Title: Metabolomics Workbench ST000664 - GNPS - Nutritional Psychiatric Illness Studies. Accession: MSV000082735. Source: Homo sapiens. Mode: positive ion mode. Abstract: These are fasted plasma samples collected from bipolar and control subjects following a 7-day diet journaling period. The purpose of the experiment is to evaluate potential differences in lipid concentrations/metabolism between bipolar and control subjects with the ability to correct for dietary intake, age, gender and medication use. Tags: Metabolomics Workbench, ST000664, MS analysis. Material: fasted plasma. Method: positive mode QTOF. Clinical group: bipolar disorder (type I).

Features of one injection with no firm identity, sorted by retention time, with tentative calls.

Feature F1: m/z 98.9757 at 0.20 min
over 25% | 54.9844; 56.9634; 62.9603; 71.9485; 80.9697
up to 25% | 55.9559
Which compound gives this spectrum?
Reads as inorganic or metal-containing ion.

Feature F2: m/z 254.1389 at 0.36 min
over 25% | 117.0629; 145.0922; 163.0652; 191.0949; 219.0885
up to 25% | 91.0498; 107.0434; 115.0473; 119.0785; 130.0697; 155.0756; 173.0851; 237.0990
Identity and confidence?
Composition C13H20NO4+; not identified further. This scan alone may not settle the call.

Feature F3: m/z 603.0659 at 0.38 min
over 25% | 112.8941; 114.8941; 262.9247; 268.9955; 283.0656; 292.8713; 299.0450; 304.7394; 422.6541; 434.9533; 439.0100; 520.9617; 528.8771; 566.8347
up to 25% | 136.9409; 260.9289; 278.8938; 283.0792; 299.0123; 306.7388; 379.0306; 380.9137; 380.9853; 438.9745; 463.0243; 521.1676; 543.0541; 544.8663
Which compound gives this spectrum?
Reads as inorganic or metal-containing ion. This scan alone may not settle the call.

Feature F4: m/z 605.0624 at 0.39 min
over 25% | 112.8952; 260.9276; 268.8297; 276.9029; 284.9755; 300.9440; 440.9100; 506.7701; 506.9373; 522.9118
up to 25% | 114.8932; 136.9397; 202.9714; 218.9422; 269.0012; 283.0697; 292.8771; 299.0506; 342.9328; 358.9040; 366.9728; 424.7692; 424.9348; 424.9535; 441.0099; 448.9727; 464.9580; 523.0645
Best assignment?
Reads as inorganic or metal-containing ion.

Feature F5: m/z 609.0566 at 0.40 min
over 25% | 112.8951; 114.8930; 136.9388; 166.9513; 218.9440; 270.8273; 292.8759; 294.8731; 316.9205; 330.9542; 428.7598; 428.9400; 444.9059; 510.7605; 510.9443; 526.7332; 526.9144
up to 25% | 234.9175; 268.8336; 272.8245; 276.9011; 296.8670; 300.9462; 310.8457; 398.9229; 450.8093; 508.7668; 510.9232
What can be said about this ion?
Reads as inorganic or metal-containing ion.

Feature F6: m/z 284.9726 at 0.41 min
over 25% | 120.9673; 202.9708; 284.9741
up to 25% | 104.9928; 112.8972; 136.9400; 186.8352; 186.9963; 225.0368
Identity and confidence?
Reads as inorganic or metal-containing ion.

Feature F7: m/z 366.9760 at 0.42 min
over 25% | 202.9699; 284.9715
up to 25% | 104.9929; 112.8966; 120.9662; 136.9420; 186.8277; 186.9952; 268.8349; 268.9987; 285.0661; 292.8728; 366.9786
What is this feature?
Reads as inorganic or metal-containing ion.

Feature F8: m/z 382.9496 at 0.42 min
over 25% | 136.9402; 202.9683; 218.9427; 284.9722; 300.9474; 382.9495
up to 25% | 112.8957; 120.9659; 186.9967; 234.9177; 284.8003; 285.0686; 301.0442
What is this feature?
Reads as inorganic or metal-containing ion.

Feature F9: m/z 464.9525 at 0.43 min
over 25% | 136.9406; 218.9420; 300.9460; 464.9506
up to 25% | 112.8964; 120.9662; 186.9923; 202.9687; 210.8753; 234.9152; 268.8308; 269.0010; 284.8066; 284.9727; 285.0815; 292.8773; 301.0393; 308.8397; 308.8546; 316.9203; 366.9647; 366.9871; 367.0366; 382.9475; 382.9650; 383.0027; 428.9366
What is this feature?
Reads as inorganic or metal-containing ion.

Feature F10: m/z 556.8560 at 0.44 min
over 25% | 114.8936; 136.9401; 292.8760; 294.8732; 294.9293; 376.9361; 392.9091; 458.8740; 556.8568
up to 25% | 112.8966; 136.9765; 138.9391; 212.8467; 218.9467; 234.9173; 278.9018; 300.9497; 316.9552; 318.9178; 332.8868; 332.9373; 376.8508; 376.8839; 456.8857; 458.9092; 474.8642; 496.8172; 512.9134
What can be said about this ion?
Reads as inorganic or metal-containing ion.

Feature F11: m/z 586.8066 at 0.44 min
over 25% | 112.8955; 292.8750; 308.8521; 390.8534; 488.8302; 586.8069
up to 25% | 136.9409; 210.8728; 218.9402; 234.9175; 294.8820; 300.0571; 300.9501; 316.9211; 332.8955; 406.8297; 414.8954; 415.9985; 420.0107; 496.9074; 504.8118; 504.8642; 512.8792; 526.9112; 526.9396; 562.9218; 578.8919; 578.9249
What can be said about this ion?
Reads as inorganic or metal-containing ion.

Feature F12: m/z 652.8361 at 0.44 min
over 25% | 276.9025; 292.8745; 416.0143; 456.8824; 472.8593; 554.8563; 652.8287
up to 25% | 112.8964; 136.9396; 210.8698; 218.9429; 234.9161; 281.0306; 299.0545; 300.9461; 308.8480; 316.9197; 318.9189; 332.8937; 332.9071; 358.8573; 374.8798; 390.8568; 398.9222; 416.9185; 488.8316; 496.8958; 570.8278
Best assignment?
Reads as inorganic or metal-containing ion.

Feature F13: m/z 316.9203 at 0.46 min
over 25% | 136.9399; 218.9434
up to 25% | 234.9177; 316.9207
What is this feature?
Reads as salt cluster ion (C4H9O8PNaK2+).

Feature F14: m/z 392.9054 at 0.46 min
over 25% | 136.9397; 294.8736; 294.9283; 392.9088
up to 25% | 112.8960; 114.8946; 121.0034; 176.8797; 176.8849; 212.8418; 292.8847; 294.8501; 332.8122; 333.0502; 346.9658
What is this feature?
Reads as inorganic or metal-containing ion.

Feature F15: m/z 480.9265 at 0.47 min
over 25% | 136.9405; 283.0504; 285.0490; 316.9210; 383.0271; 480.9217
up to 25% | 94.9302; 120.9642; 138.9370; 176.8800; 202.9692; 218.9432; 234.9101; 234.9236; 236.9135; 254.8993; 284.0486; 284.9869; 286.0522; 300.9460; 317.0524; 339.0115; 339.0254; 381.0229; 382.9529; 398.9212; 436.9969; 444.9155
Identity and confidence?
Reads as inorganic or metal-containing ion. This scan alone may not settle the call.

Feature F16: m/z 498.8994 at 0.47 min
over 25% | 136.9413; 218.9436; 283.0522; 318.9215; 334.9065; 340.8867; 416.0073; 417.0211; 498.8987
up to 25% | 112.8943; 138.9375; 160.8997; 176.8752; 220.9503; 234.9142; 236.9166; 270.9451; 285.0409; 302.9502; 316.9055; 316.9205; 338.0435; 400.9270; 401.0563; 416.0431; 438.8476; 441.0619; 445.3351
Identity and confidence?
Reads as inorganic or metal-containing ion. This scan alone may not settle the call.

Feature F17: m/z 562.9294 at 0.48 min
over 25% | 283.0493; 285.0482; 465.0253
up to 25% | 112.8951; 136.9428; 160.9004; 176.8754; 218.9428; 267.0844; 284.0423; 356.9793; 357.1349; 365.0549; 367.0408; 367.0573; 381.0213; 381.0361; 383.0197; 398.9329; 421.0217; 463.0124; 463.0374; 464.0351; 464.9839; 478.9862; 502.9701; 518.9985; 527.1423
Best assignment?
Reads as inorganic or metal-containing ion. This scan alone may not settle the call.

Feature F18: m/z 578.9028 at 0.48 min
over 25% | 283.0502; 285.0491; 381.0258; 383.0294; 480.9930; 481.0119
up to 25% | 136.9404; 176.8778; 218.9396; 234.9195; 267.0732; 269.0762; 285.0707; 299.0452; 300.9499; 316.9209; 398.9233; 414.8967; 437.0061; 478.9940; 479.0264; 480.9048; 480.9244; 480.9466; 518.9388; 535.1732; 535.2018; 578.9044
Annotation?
Reads as inorganic or metal-containing ion. This scan alone may not settle the call.

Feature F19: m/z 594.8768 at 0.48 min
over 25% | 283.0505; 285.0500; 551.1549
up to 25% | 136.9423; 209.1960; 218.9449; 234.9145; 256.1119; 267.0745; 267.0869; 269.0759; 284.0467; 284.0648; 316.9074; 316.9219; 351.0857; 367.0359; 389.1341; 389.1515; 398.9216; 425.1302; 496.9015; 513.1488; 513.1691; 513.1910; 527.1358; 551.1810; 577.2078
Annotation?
Reads as inorganic or metal-containing ion. This scan alone may not settle the call.
